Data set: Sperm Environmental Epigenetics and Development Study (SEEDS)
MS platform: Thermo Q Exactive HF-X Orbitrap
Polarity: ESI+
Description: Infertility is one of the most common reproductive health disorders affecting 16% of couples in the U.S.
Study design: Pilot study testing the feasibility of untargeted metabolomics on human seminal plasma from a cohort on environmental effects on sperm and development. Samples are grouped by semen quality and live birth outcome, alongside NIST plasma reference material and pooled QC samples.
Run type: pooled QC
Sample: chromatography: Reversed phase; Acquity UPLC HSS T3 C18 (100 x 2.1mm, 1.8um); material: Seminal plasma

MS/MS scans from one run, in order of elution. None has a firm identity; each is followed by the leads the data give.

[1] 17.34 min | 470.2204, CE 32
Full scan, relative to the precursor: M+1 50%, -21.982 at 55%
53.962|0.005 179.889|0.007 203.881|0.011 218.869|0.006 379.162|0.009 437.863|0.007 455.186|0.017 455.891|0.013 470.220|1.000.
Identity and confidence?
The ion is C30H29N3NaO+. This ion alone may not settle the call.

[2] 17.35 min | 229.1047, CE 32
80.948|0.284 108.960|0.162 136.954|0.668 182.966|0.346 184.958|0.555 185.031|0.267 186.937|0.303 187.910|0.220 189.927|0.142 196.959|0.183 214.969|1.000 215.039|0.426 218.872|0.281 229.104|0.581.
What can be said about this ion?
Likely inorganic or metal-containing ion. The spectrum may be mixed.

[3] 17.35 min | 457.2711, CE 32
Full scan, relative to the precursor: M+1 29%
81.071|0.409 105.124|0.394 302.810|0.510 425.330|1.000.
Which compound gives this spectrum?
The ion is C26H42KO4+. This ion alone may not settle the call.

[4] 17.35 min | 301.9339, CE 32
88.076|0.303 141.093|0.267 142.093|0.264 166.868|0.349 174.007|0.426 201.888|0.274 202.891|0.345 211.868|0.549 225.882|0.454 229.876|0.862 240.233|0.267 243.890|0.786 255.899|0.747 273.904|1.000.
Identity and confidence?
Likely inorganic or metal-containing ion. The spectrum may be mixed.

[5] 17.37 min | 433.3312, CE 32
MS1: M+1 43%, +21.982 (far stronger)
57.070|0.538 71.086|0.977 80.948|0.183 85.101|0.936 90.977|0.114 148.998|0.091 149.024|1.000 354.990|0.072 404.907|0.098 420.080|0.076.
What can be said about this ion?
C27H45O4+; most likely C27H44O4 as [M+H]+. No structure assigned. Likely class: Benzene and substituted derivatives.
Peaks: 57.070 C4H9+; 71.086 C5H11+; 85.101 C6H13+; 149.024 C8H5O3+
Chance of each structure for C27H44O4 [M+H]+: CC(C)CCCCCCCOC(=O)c1ccccc1C(=O)OCCCCCCC(C)C: 0.14; 2-O-decyl 1-O-nonyl benzene-1,2-dicarboxylate, CCCCCCCCCCOC(=O)c1ccccc1C(=O)OCCCCCCCCC: 0.09; not listed: 0.77

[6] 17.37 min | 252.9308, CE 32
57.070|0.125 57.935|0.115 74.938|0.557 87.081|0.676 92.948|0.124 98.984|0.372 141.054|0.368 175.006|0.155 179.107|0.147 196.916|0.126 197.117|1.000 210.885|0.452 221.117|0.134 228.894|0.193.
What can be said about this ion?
Mass differences fit C3H6 to 210.885. No confident formula. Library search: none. The spectrum may be mixed.

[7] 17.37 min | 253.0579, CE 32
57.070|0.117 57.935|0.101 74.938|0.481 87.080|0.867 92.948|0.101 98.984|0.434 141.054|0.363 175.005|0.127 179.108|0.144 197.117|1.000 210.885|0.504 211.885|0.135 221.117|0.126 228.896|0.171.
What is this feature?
Small ions: 141.054 C7H9O3+, 87.080 C5H11O+, 57.070 C4H9+. No confident formula. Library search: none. The spectrum may be mixed.

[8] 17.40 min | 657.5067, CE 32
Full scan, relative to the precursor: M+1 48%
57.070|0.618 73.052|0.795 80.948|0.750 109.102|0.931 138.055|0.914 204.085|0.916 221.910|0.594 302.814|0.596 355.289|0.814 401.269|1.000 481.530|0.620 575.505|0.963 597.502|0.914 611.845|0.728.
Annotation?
Tentative composition C39H70NaO6+.

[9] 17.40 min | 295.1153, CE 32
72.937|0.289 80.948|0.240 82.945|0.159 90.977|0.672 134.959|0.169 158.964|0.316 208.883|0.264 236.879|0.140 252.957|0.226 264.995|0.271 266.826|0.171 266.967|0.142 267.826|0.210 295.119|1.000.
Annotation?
Likely inorganic or metal-containing ion. The spectrum may be mixed.

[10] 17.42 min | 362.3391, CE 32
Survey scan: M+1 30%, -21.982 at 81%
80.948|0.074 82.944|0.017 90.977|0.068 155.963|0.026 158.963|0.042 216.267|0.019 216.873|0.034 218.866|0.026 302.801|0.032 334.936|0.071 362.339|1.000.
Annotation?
The ion is C22H45NNaO+. This ion alone may not settle the call.

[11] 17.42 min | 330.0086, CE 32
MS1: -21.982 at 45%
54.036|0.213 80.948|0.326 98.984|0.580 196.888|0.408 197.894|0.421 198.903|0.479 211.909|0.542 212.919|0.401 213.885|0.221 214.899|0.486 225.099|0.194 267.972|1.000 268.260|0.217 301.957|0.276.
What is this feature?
Likely inorganic or metal-containing ion.

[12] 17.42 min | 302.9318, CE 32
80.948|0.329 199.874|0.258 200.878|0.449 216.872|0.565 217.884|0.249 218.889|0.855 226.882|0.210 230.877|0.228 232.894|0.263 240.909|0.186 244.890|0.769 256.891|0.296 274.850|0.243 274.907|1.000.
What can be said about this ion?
Likely inorganic or metal-containing ion. The spectrum may be mixed.

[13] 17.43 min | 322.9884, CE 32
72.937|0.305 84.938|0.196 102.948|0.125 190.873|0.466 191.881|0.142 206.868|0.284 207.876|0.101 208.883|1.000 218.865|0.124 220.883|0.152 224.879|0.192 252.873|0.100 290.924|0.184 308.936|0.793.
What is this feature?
Likely inorganic or metal-containing ion. The spectrum may be mixed.

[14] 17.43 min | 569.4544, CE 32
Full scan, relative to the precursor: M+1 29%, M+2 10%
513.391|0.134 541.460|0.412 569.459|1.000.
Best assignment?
Mass differences fit CO to 541.460, C4H8 to 513.391. Candidate ion formulas, none certain: C35H62NaO4+ (score 0.28, explains 75%). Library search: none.

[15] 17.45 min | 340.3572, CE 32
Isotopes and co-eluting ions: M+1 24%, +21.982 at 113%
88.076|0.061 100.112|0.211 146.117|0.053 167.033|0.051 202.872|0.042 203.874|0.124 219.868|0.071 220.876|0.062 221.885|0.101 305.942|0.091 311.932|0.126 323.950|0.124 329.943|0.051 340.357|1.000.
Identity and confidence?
The ion is C22H46NO+. A better scan would help confirm this.

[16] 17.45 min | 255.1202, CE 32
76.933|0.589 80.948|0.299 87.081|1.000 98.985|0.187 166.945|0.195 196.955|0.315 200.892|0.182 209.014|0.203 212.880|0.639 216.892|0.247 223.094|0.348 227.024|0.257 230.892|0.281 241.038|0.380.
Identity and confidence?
Mass differences fit CH4O to 223.094. Small ions: 87.081 C5H11O+. No confident formula. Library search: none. The spectrum may be mixed.

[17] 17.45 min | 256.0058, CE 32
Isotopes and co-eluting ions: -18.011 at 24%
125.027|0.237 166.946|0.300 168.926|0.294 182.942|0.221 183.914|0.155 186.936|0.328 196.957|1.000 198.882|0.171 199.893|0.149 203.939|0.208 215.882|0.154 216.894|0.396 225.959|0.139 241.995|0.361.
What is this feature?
Likely inorganic or metal-containing ion.

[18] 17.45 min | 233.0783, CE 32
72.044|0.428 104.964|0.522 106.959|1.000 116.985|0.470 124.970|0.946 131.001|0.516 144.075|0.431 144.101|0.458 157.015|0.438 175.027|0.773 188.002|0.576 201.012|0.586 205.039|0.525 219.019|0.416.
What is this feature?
Small ions: 72.044 C3H6NO+. No confident formula. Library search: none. The spectrum may be mixed.

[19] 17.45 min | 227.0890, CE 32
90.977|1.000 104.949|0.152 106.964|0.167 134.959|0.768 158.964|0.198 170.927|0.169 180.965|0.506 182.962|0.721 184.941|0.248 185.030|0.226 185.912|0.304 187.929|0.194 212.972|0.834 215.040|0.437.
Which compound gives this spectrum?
Likely inorganic or metal-containing ion. The spectrum may be mixed.

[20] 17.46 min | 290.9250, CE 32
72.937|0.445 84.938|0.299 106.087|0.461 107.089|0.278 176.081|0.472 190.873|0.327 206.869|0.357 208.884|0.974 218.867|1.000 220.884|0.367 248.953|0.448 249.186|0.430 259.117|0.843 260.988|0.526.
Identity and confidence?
Likely inorganic or metal-containing ion. The spectrum may be mixed.

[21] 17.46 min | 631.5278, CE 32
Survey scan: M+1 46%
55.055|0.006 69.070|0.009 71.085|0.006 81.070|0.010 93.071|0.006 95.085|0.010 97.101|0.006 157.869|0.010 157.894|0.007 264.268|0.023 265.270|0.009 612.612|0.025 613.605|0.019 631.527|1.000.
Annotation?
Small ions: 97.101 C7H13+, 81.070 C6H9+, 71.085 C5H11+, 69.070 C5H9+, 55.055 C4H7+. No confident formula. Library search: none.

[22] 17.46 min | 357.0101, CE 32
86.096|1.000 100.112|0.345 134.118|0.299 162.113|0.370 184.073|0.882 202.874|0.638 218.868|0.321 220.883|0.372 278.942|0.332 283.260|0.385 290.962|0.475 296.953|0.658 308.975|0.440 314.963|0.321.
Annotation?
Likely inorganic or metal-containing ion. A better scan would help confirm this. The spectrum may be mixed.

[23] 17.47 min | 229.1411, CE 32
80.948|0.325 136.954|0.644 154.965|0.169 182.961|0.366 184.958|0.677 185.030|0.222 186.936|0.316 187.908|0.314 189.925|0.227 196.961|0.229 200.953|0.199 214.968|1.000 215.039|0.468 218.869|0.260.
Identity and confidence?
Likely inorganic or metal-containing ion. The spectrum may be mixed.

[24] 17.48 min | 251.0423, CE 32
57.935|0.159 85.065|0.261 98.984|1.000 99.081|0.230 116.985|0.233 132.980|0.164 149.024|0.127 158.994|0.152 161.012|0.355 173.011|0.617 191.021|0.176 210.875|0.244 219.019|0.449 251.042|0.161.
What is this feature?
Small ions: 99.081 C6H11O+, 85.065 C5H9O+. No confident formula. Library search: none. The spectrum may be mixed.

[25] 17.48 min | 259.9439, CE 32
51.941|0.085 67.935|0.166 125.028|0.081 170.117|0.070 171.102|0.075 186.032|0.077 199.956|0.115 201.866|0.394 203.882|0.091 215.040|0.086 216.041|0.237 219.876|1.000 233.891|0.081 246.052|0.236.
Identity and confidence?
Likely inorganic or metal-containing ion.

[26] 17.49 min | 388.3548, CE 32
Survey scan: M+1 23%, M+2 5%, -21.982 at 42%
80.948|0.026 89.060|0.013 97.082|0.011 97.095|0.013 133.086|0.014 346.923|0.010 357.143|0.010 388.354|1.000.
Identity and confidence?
The ion is C24H47NNaO+. This ion alone may not settle the call.

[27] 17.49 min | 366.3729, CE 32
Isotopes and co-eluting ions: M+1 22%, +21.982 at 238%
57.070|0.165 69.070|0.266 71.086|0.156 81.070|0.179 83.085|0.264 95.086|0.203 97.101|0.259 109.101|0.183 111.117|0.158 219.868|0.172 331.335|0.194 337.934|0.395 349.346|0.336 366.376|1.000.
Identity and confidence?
Mass differences fit NH3 to 349.346, H2O + NH3 to 331.335. Small ions: 111.117 C8H15+, 109.101 C8H13+, 97.101 C7H13+, 95.086 C7H11+, 83.085 C6H11+, 81.070 C6H9+, 71.086 C5H11+, 69.070 C5H9+, 57.070 C4H9+. No confident formula. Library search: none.

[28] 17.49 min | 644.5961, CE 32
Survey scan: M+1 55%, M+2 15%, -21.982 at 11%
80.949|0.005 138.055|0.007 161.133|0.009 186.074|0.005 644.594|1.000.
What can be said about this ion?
The ion is C40H79NNaO3+. This ion alone may not settle the call.

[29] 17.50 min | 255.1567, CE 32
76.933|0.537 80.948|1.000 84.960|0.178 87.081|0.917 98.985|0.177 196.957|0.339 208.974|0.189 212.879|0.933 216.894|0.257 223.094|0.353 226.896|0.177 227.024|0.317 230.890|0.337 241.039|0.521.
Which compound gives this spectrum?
Small ions: 87.081 C5H11O+. No confident formula. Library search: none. The spectrum may be mixed.
